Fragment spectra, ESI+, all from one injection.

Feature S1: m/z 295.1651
mz: 295.1650, int: 3 [precursor] | mz: 277.1178, int: 6 | mz: 231.1128, int: 9 [C13H15N2O2+ (loss of C2H8O2)] |
mz: 183.0734, int: 3 | mz: 182.0812, int: 7 [C9H12NO3+] | mz: 177.1022, int: 5 [C10H13N2O+] |
mz: 166.0864, int: 15 [C9H12NO2+] | mz: 165.0545, int: 3 | mz: 136.0757, int: 4 |
mz: 120.0808, int: 24 | mz: 87.0998, int: 6 | mz: 86.0966, int: 100 [C5H12N+] |
mz: 84.0445, int: 8 [C4H6NO+] | mz: 69.0702, int: 5 [C5H9+]
-> Likely H-Leu-Tyr-OH, CC(C)CC(N)C(=O)NC(Cc1ccc(O)cc1)C(=O)O or a close isomer (C15H22N2O4, [M+H]+). Retention 1.1 min.
Ranked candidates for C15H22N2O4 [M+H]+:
  Ile-Tyr, CCC(C)C(N)C(=O)NC(Cc1ccc(O)cc1)C(=O)O 27%
  H-Leu-Tyr-OH, CC(C)CC(N)C(=O)NC(Cc1ccc(O)cc1)C(=O)O 11%
  something else 62%

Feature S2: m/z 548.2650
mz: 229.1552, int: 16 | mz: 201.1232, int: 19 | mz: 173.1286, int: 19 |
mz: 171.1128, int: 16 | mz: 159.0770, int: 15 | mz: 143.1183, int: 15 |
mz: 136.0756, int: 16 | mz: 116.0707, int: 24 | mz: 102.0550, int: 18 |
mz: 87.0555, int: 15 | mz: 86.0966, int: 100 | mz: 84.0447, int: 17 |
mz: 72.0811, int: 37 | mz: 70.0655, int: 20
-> By mass alone: 143.1183 C7H15N2O+, 116.0707 C5H10NO2+, 102.0550 C4H8NO2+, 87.0555 C3H7N2O+, 86.0966 C5H12N+, 84.0447 C4H6NO+, 72.0811 C4H10N+, 70.0655 C4H8N+. Commonly read as 86.0966 (leucine or isoleucine immonium), 84.0447 (glutamate or glutamine fragment), 70.0655 (proline immonium), though other structures fit. Retention 1.1 min.

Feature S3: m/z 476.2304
mz: 243.1337, int: 18 | mz: 229.1183, int: 22 | mz: 201.1230, int: 16 |
mz: 197.1281, int: 16 | mz: 136.0759, int: 18 [C8H10NO+] | mz: 132.1020, int: 19 [C6H14NO2+] |
mz: 102.0550, int: 24 [C4H8NO2+] | mz: 101.0710, int: 30 | mz: 86.0966, int: 100 [C5H12N+] |
mz: 84.0809, int: 17 [C5H10N+] | mz: 84.0445, int: 32 [C4H6NO+] | mz: 74.0603, int: 27 [C3H8NO+] |
mz: 72.0811, int: 49 [C4H10N+] | mz: 70.0655, int: 23 [C4H8N+]
-> Ion formula probably C25H34NO8+. This spectrum alone may not be enough to confirm it. Retention 1.2 min.

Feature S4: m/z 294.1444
mz: 277.1141, int: 33 | mz: 276.1339, int: 94 [C14H18N3O3+ (loss of H2O)] | mz: 231.1128, int: 46 [C13H15N2O2+ (loss of CH5NO2)] |
mz: 230.1287, int: 11 [C13H16N3O+ (loss of CH2O2 + H2O)] | mz: 186.0913, int: 8 [C12H12NO+] | mz: 166.0863, int: 72 [C9H12NO2+] |
mz: 120.0808, int: 100 | mz: 101.0710, int: 14 [C4H9N2O+] | mz: 86.0965, int: 21 [C5H12N+] |
mz: 84.0809, int: 13 [C5H10N+] | mz: 84.0445, int: 47 [C4H6NO+] | mz: 83.0605, int: 61 [C4H7N2+] |
mz: 72.0811, int: 10 [C4H10N+] | mz: 70.0654, int: 12 [C4H8N+]
-> [M+H]+ of C14H19N3O4; a weak lead is Gln-Phe, NC(=O)CCC(N)C(=O)NC(Cc1ccccc1)C(=O)O or something close to it. Retention 1.0 min.
Ranked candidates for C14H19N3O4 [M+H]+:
  Gln-Phe, NC(=O)CCC(N)C(=O)NC(Cc1ccccc1)C(=O)O 68%
  something else 32%

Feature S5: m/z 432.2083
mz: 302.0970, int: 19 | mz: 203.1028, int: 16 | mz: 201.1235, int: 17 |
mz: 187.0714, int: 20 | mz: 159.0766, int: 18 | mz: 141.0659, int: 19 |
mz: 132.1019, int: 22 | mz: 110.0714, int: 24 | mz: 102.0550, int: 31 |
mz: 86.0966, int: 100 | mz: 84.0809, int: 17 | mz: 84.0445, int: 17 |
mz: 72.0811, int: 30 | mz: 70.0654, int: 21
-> Ranked ion formulas (unconfirmed): C17H30N5O8+ 0.11. By mass alone: 159.0766 C6H11N2O3+, 141.0659 C6H9N2O2+, 102.0550 C4H8NO2+, 86.0966 C5H12N+, 84.0809 C5H10N+, 84.0445 C4H6NO+, 72.0811 C4H10N+, 70.0654 C4H8N+. Commonly read as 86.0966 (leucine or isoleucine immonium), 84.0809 (lysine or pipecolate immonium), 84.0445 (glutamate or glutamine fragment), though other structures fit. Retention 1.1 min.

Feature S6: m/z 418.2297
mz: 216.0981, int: 14 [C8H14N3O4+] | mz: 201.1233, int: 19 [C9H17N2O3+] | mz: 201.0870, int: 10 [C8H13N2O4+] |
mz: 173.1285, int: 24 [C8H17N2O2+] | mz: 143.1179, int: 14 [C7H15N2O+] | mz: 132.1020, int: 11 [C6H14NO2+] |
mz: 102.0549, int: 11 [C4H8NO2+] | mz: 101.0709, int: 11 [C4H9N2O+] | mz: 86.0965, int: 100 [C5H12N+] |
mz: 84.0809, int: 12 [C5H10N+] | mz: 74.0603, int: 16 [C3H8NO+] | mz: 72.0811, int: 32 [C4H10N+] |
mz: 70.0655, int: 16 [C4H8N+] | mz: 60.0448, int: 10 [C2H6NO+]
-> Ion formula probably C17H32N5O7+. This scan alone may not settle the call. Retention 1.0 min.

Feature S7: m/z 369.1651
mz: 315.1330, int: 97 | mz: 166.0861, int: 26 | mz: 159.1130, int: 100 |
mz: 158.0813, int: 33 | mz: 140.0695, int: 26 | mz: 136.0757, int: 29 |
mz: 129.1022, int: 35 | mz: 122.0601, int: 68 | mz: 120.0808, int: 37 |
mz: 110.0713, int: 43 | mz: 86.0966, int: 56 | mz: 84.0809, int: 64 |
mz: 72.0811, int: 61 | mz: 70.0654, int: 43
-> Ranked ion formulas (unconfirmed): C17H25N2O7+ 0.73; C11H26N6O6P+ 0.14. If right, neutral C17H24N2O7, [M+H]+. Under C17H25N2O7+: assigned ions: 315.1330 C17H19N2O4+, 166.0861 C9H12NO2+, 159.1130 C7H15N2O2+, 158.0813 C7H12NO3+, 136.0757 C8H10NO+, 122.0601 C7H8NO+, 86.0966 C5H12N+, 84.0809 C5H10N+, 72.0811 C4H10N+, 70.0654 C4H8N+. Neutral losses: 3 H2O to 315.1330, C8H13NO5 to 166.0861. Retention 1.1 min.

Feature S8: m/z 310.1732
mz: 310.1733, int: 100 [precursor] | mz: 211.1054, int: 60 [C8H16N2NaO3+ (loss of C5H9NO)] | mz: 166.0863, int: 37 [C9H12NO2+] |
mz: 145.0609, int: 11 [C5H9N2O3+] | mz: 140.0699, int: 41 [C7H10NO2+] | mz: 130.0863, int: 27 [C6H12NO2+] |
mz: 129.1022, int: 18 | mz: 120.0808, int: 41 | mz: 117.0659, int: 11 [C4H9N2O2+] |
mz: 86.0966, int: 65 [C5H12N+] | mz: 84.0809, int: 60 [C5H10N+] | mz: 72.0811, int: 26 [C4H10N+] |
mz: 70.0655, int: 18 [C4H8N+] | mz: 60.0449, int: 11 [C2H6NO+]
-> Ion C13H25N3NaO4+, likely [M+Na]+ of C13H25N3O4; structure open. Retention 1.0 min.

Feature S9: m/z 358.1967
mz: 358.1970, int: 13 [precursor] | mz: 246.1163, int: 10 | mz: 245.1131, int: 69 [C10H17N2O5+] |
mz: 185.1650, int: 20 [C10H21N2O+] | mz: 183.1492, int: 9 [C10H19N2O+] | mz: 171.1129, int: 12 [C8H15N2O2+] |
mz: 132.1019, int: 9 [C6H14NO2+] | mz: 129.1023, int: 35 | mz: 116.0707, int: 13 [C5H10NO2+] |
mz: 86.0966, int: 100 [C5H12N+] | mz: 84.0809, int: 27 [C5H10N+] | mz: 84.0446, int: 11 [C4H6NO+] |
mz: 72.0811, int: 38 [C4H10N+] | mz: 70.0655, int: 89 [C4H8N+]
-> Ion C16H28N3O6+, likely [M+H]+ of C16H27N3O6; structure open. This scan alone may not settle the call. Retention 1.1 min.
Ranked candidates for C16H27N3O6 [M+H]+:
  Glu-Pro-Ile, CCC(C)C(NC(=O)C1CCCN1C(=O)C(N)CCC(=O)O)C(=O)O 11%
  Glu-Pro-Leu, CC(C)CC(NC(=O)C1CCCN1C(=O)C(N)CCC(=O)O)C(=O)O 6%
  Glu-Ile-Pro, CCC(C)C(NC(=O)C(N)CCC(=O)O)C(=O)N1CCCC1C(=O)O 4%
  something else 79%

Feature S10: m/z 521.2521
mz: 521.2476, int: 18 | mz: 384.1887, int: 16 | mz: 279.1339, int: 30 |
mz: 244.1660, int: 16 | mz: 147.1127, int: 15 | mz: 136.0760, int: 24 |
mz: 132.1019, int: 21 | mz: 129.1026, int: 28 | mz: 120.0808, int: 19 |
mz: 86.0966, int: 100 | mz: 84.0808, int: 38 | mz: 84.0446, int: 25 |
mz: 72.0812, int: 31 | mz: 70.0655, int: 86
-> By mass alone: 147.1127 C6H15N2O2+, 136.0760 C8H10NO+, 86.0966 C5H12N+, 84.0808 C5H10N+, 84.0446 C4H6NO+, 72.0812 C4H10N+, 70.0655 C4H8N+. Commonly read as 136.0760 (tyrosine immonium), 86.0966 (leucine or isoleucine immonium), 84.0808 (lysine or pipecolate immonium), though other structures fit. Retention 1.1 min.

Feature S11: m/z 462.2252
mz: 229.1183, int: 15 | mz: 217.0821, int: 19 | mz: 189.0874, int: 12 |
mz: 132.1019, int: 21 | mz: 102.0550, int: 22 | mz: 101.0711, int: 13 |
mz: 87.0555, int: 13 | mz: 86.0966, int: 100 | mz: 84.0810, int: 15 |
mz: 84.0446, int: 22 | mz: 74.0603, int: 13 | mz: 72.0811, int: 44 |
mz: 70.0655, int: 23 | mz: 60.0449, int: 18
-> By mass alone: 102.0550 C4H8NO2+, 101.0711 C4H9N2O+, 87.0555 C3H7N2O+, 86.0966 C5H12N+, 84.0810 C5H10N+, 84.0446 C4H6NO+, 74.0603 C3H8NO+, 72.0811 C4H10N+, 70.0655 C4H8N+, 60.0449 C2H6NO+. Commonly read as 86.0966 (leucine or isoleucine immonium), 84.0810 (lysine or pipecolate immonium), 84.0446 (glutamate or glutamine fragment), though other structures fit. Retention 1.1 min.

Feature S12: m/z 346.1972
mz: 229.1183, int: 13 [C10H17N2O4+] | mz: 211.1078, int: 14 [C10H15N2O3+] | mz: 201.1233, int: 60 [C9H17N2O3+] |
mz: 184.1163, int: 7 | mz: 183.1129, int: 67 [C9H15N2O2+] | mz: 156.1020, int: 7 [C8H14NO2+] |
mz: 137.0793, int: 10 | mz: 136.0757, int: 78 [C8H10NO+] | mz: 118.0862, int: 86 [C5H12NO2+] |
mz: 102.0550, int: 13 [C4H8NO2+] | mz: 86.0965, int: 22 [C5H12N+] | mz: 84.0809, int: 10 [C5H10N+] |
mz: 84.0445, int: 14 [C4H6NO+] | mz: 72.0811, int: 100 [C4H10N+]
-> [M+H]+ of C15H27N3O6; a weak lead is Glu-Val-Val, CC(C)C(NC(=O)C(NC(=O)C(N)CCC(=O)O)C(C)C)C(=O)O or something close to it. Class: Polypeptides. Retention 1.1 min.
Ranked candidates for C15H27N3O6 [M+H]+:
  Glu-Val-Val, CC(C)C(NC(=O)C(NC(=O)C(N)CCC(=O)O)C(C)C)C(=O)O 58%
  something else 42%

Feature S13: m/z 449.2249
mz: 395.1929, int: 19 [C18H27N4O6+ (loss of 3 H2O)] | mz: 279.1332, int: 37 | mz: 251.1383, int: 19 [C13H19N2O3+] |
mz: 237.0869, int: 21 [C11H13N2O4+] | mz: 201.1229, int: 21 [C9H17N2O3+] | mz: 144.0807, int: 23 [C10H10N+] |
mz: 129.1022, int: 20 | mz: 96.0445, int: 26 [C5H6NO+] | mz: 86.0965, int: 100 [C5H12N+] |
mz: 84.0809, int: 35 [C5H10N+] | mz: 84.0446, int: 22 [C4H6NO+] | mz: 74.0604, int: 31 [C3H8NO+] |
mz: 72.0811, int: 70 [C4H10N+] | mz: 70.0655, int: 54 [C4H8N+]
-> Ion formula probably C18H33N4O9+. Retention 1.0 min.

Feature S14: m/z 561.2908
mz: 329.1456, int: 32 [C13H21N4O6+] | mz: 258.1077, int: 22 [C10H16N3O5+] | mz: 229.1552, int: 26 [C11H21N2O3+] |
mz: 214.1178, int: 16 [C9H16N3O3+] | mz: 201.1232, int: 16 [C9H17N2O3+] | mz: 201.0872, int: 25 [C8H13N2O4+] |
mz: 173.0917, int: 18 [C7H13N2O3+] | mz: 129.1023, int: 16 | mz: 116.0707, int: 26 [C5H10NO2+] |
mz: 101.0710, int: 24 [C4H9N2O+] | mz: 86.0965, int: 100 [C5H12N+] | mz: 84.0810, int: 22 [C5H10N+] |
mz: 72.0811, int: 72 [C4H10N+] | mz: 70.0655, int: 29 [C4H8N+]
-> [2M+H]+ of C14H20N2O4; a weak lead is Val-Tyr, CC(C)C(N)C(=O)NC(Cc1ccc(O)cc1)C(=O)O or something close to it. Another ion of the same compound would help confirm this. Retention 1.2 min.

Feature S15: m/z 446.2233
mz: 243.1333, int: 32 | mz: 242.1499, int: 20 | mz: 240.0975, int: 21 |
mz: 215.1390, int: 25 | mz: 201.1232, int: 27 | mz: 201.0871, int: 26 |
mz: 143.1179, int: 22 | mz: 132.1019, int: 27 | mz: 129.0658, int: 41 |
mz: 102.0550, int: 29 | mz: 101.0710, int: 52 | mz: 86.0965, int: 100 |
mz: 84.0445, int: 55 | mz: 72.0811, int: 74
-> By mass alone: 129.0658 C5H9N2O2+, 102.0550 C4H8NO2+, 101.0710 C4H9N2O+, 86.0965 C5H12N+, 84.0445 C4H6NO+, 72.0811 C4H10N+. Commonly read as 86.0965 (leucine or isoleucine immonium), 84.0445 (glutamate or glutamine fragment), though other structures fit. Retention 1.2 min.

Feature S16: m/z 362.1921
mz: 345.2023, int: 11 | mz: 309.1802, int: 100 | mz: 263.1751, int: 11 |
mz: 203.1025, int: 15 [C8H15N2O4+] | mz: 200.1280, int: 25 [C10H18NO3+] | mz: 186.1123, int: 16 [C9H16NO3+] |
mz: 166.1227, int: 12 [C10H16NO+] | mz: 164.1071, int: 23 [C10H14NO+] | mz: 150.0914, int: 20 [C9H12NO+] |
mz: 140.0706, int: 14 [C7H10NO2+] | mz: 132.1019, int: 24 [C6H14NO2+] | mz: 86.0965, int: 44 [C5H12N+] |
mz: 74.0603, int: 11 [C3H8NO+] | mz: 72.0811, int: 12 [C4H10N+]
-> Ion C15H28N3O7+, likely [M+H]+ of C15H27N3O7; structure open. Retention 1.2 min.
Ranked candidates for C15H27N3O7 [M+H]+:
  Thr-Glu-Leu, CC(C)CC(NC(=O)C(CCC(=O)O)NC(=O)C(N)C(C)O)C(=O)O 6%
  Thr-Glu-Ile, CCC(C)C(NC(=O)C(CCC(=O)O)NC(=O)C(N)C(C)O)C(=O)O 5%
  something else 89%

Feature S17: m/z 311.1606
mz: 311.1595, int: 100 [precursor] | mz: 223.1080, int: 9 [C11H15N2O3+ (loss of C4H8O2)] | mz: 166.0864, int: 33 [C9H12NO2+] |
mz: 145.0609, int: 10 [C5H9N2O3+] | mz: 140.0706, int: 22 [C7H10NO2+] | mz: 130.0863, int: 14 [C6H12NO2+] |
mz: 126.0914, int: 6 [C7H12NO+] | mz: 120.0808, int: 36 | mz: 117.0659, int: 10 [C4H9N2O2+] |
mz: 86.0965, int: 15 [C5H12N+] | mz: 84.0809, int: 28 [C5H10N+] | mz: 72.0811, int: 7 [C4H10N+] |
mz: 70.0655, int: 8 [C4H8N+] | mz: 60.0449, int: 15 [C2H6NO+]
-> Ion C15H23N2O5+, likely [M+H]+ of C15H22N2O5; structure open. Retention 1.2 min.

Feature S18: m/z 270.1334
mz: 270.1333, int: 100 [precursor] | mz: 224.1283, int: 25 [C12H18NO3+ (loss of CH2O2)] | mz: 211.1442, int: 8 |
mz: 165.0546, int: 4 [C9H9O3+] | mz: 156.0771, int: 4 | mz: 140.0706, int: 25 [C7H10NO2+] |
mz: 129.1022, int: 5 | mz: 120.0808, int: 9 | mz: 110.0713, int: 5 |
mz: 86.0966, int: 14 [C5H12N+] | mz: 85.0649, int: 11 [C5H9O+] | mz: 84.0809, int: 10 [C5H10N+] |
mz: 72.0811, int: 9 [C4H10N+] | mz: 70.0655, int: 9 [C4H8N+]
-> Ion C13H20NO5+, likely [M+H]+ of C13H19NO5; structure open. Retention 1.0 min.

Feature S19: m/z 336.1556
mz: 281.1493, int: 20 [C14H21N2O4+ (loss of C2HNO)] | mz: 229.0970, int: 8 [C13H13N2O2+] | mz: 188.0704, int: 10 [C11H10NO2+] |
mz: 187.1078, int: 22 [C8H15N2O3+] | mz: 159.1129, int: 100 [C7H15N2O2+] | mz: 150.0584, int: 18 |
mz: 122.0601, int: 7 [C7H8NO+] | mz: 114.0914, int: 8 [C6H12NO+] | mz: 104.0529, int: 7 |
mz: 87.0554, int: 8 [C3H7N2O+] | mz: 86.0966, int: 15 [C5H12N+] | mz: 84.0809, int: 8 [C5H10N+] |
mz: 72.0811, int: 24 [C4H10N+] | mz: 70.0654, int: 11 [C4H8N+]
-> Ion C16H22N3O5+, likely [M+H]+ of C16H21N3O5; structure open. Class: Carboxylic acids and derivatives. This scan alone may not settle the call. Retention 1.0 min.
Ranked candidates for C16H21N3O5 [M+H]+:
  Gly-Tyr-Pro, NCC(=O)NC(Cc1ccc(O)cc1)C(=O)N1CCCC1C(=O)O 39%
  something else 61%

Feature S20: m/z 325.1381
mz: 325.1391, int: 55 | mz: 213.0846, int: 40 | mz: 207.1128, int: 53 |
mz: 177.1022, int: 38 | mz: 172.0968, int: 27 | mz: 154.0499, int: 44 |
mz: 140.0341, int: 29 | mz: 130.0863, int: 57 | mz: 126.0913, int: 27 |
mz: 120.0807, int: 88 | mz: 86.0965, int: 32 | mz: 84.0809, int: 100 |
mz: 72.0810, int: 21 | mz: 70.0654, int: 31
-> Ranked ion formulas (unconfirmed): C15H21N2O6+ 0.13. By mass alone: 140.0341 C6H6NO3+, 86.0965 C5H12N+, 84.0809 C5H10N+, 72.0810 C4H10N+, 70.0654 C4H8N+. Commonly read as 86.0965 (leucine or isoleucine immonium), 84.0809 (lysine or pipecolate immonium), 70.0654 (proline immonium), though other structures fit. Retention 1.1 min.

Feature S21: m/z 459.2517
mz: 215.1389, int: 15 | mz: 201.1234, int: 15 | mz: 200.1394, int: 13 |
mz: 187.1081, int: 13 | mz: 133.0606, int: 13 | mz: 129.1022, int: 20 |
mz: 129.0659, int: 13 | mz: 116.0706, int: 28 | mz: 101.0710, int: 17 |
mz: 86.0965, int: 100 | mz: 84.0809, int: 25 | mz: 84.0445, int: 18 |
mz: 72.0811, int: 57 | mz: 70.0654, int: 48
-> Ranked ion formulas (unconfirmed): C22H39N2O6S+ 0.24. By mass alone: 129.0659 C5H9N2O2+, 116.0706 C5H10NO2+, 101.0710 C4H9N2O+, 86.0965 C5H12N+, 84.0809 C5H10N+, 84.0445 C4H6NO+, 72.0811 C4H10N+, 70.0654 C4H8N+. Commonly read as 86.0965 (leucine or isoleucine immonium), 84.0809 (lysine or pipecolate immonium), 84.0445 (glutamate or glutamine fragment), though other structures fit. Retention 1.1 min.

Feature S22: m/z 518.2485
mz: 289.1171, int: 23 [C12H19NO7+•] | mz: 229.1544, int: 16 [C11H21N2O3+] | mz: 215.1388, int: 16 [C10H19N2O3+] |
mz: 201.1226, int: 19 [C9H17N2O3+] | mz: 159.0766, int: 18 [C6H11N2O3+] | mz: 129.1022, int: 20 |
mz: 116.0708, int: 33 [C5H10NO2+] | mz: 102.0549, int: 21 [C4H8NO2+] | mz: 87.0553, int: 22 [C3H7N2O+] |
mz: 86.0966, int: 100 [C5H12N+] | mz: 84.0809, int: 21 [C5H10N+] | mz: 84.0445, int: 23 [C4H6NO+] |
mz: 72.0811, int: 49 [C4H10N+] | mz: 70.0655, int: 45 [C4H8N+]
-> Ion C21H36N5O10+, likely [M+H]+ of C21H35N5O10; structure open. This scan alone may not settle the call. Retention 1.1 min.

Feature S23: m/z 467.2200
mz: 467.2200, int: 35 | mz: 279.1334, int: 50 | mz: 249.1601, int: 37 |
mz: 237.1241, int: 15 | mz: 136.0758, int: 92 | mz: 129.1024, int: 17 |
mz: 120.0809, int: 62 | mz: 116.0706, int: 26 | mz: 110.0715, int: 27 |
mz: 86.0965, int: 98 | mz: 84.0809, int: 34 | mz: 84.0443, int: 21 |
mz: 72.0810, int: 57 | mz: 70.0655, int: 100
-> Ranked ion formulas (unconfirmed): C23H35N2O6S+ 0.14. By mass alone: 116.0706 C5H10NO2+, 86.0965 C5H12N+, 84.0809 C5H10N+, 84.0443 C4H6NO+, 72.0810 C4H10N+, 70.0655 C4H8N+. Commonly read as 86.0965 (leucine or isoleucine immonium), 84.0809 (lysine or pipecolate immonium), 84.0443 (glutamate or glutamine fragment), though other structures fit. Retention 1.1 min.

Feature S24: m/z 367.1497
mz: 349.1397, int: 28 [C17H21N2O6+ (loss of H2O)] | mz: 332.1112, int: 24 [C17H18NO6+ (loss of H2O + NH3)] | mz: 237.1347, int: 44 |
mz: 229.0973, int: 57 [C13H13N2O2+] | mz: 209.1400, int: 65 [C12H19NO2+•] | mz: 191.1179, int: 44 [C11H15N2O+] |
mz: 188.0706, int: 56 [C11H10NO2+] | mz: 156.0807, int: 24 [C11H10N+] | mz: 120.0808, int: 96 |
mz: 110.0713, int: 100 | mz: 86.0966, int: 37 [C5H12N+] | mz: 84.0809, int: 23 [C5H10N+] |
mz: 72.0811, int: 32 [C4H10N+] | mz: 60.0449, int: 25 [C2H6NO+]
-> Ion C17H23N2O7+, likely [M+H]+ of C17H22N2O7; structure open. Retention 1.0 min.
Ranked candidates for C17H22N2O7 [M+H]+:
  1-beta-D-Glucopyranosyl-L-tryptophan, NC(Cc1cn(C2OC(CO)C(O)C(O)C2O)c2ccccc12)C(=O)O 9%
  Tryptophan 2-C-mannoside, NC(Cc1c(C2OC(CO)C(O)C(O)C2O)[nH]c2ccccc12)C(=O)O 6%
  something else 85%

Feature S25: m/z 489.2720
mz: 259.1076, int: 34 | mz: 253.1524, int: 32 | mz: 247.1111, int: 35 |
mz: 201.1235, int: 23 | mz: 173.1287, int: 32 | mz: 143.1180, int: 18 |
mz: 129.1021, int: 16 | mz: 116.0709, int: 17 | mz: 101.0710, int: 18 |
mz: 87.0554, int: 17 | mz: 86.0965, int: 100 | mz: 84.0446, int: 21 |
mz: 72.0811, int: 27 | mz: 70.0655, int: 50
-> By mass alone: 143.1180 C7H15N2O+, 116.0709 C5H10NO2+, 101.0710 C4H9N2O+, 87.0554 C3H7N2O+, 86.0965 C5H12N+, 84.0446 C4H6NO+, 72.0811 C4H10N+, 70.0655 C4H8N+. Commonly read as 86.0965 (leucine or isoleucine immonium), 84.0446 (glutamate or glutamine fragment), 70.0655 (proline immonium), though other structures fit. Retention 1.0 min.

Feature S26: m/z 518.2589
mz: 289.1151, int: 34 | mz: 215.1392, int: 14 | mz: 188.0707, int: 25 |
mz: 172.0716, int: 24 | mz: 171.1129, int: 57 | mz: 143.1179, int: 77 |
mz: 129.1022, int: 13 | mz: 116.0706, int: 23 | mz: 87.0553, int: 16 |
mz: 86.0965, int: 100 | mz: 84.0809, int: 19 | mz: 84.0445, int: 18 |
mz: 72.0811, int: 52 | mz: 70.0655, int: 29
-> By mass alone: 116.0706 C5H10NO2+, 87.0553 C3H7N2O+, 86.0965 C5H12N+, 84.0809 C5H10N+, 84.0445 C4H6NO+, 72.0811 C4H10N+, 70.0655 C4H8N+. Commonly read as 86.0965 (leucine or isoleucine immonium), 84.0809 (lysine or pipecolate immonium), 84.0445 (glutamate or glutamine fragment), though other structures fit. Retention 1.0 min.

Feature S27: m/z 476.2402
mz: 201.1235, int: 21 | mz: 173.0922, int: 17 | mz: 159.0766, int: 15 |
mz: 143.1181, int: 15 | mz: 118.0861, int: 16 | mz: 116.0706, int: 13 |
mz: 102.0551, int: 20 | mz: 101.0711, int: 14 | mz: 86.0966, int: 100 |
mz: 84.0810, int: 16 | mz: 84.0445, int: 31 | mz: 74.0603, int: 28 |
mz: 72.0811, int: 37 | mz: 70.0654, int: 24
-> By mass alone: 173.0922 C7H13N2O3+, 159.0766 C6H11N2O3+, 143.1181 C7H15N2O+, 118.0861 C5H12NO2+, 116.0706 C5H10NO2+, 102.0551 C4H8NO2+, 101.0711 C4H9N2O+, 86.0966 C5H12N+, 84.0810 C5H10N+, 84.0445 C4H6NO+, 74.0603 C3H8NO+, 72.0811 C4H10N+, 70.0654 C4H8N+. Commonly read as 86.0966 (leucine or isoleucine immonium), 84.0810 (lysine or pipecolate immonium), 84.0445 (glutamate or glutamine fragment), though other structures fit. Retention 1.1 min.

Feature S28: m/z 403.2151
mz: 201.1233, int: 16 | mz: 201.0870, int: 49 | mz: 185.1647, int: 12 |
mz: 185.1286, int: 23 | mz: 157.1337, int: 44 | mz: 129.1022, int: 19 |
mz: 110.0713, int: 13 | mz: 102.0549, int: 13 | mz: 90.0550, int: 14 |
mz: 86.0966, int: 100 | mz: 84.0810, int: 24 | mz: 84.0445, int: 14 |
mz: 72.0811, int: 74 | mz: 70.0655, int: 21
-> By mass alone: 157.1337 C8H17N2O+, 110.0713 C5H8N3+, 102.0549 C4H8NO2+, 90.0550 C3H8NO2+, 86.0966 C5H12N+, 84.0810 C5H10N+, 84.0445 C4H6NO+, 72.0811 C4H10N+, 70.0655 C4H8N+. Commonly read as 86.0966 (leucine or isoleucine immonium), 84.0810 (lysine or pipecolate immonium), 70.0655 (proline immonium), though other structures fit. Retention 1.2 min.

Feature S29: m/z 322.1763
mz: 322.1743, int: 27 [precursor] | mz: 247.1447, int: 12 [C14H19N2O2+ (loss of C2H5NO2)] | mz: 220.1525, int: 9 |
mz: 219.1494, int: 51 [C13H19N2O+] | mz: 209.0898, int: 11 | mz: 143.1182, int: 9 [C7H15N2O+] |
mz: 129.1021, int: 10 | mz: 120.0808, int: 100 | mz: 110.0714, int: 9 [C5H8N3+] |
mz: 86.0966, int: 42 [C5H12N+] | mz: 84.0809, int: 21 [C5H10N+] | mz: 84.0445, int: 9 [C4H6NO+] |
mz: 72.0811, int: 65 [C4H10N+] | mz: 70.0655, int: 22 [C4H8N+]
-> Ion formula probably C16H24N3O4+. Retention 1.2 min.
Ranked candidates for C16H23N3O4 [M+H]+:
  Phe-Val-Gly, CC(C)C(NC(=O)C(N)Cc1ccccc1)C(=O)NCC(=O)O 15%
  something else 85%

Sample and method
Organism: Mus musculus
MS platform: Q Exactive
Method: C18 UHPLC, Q Exactive, positive mode
Material: feces
Strain: C57BL/6N
Title: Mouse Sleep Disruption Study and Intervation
Keywords: Sleep Disruption
MassIVE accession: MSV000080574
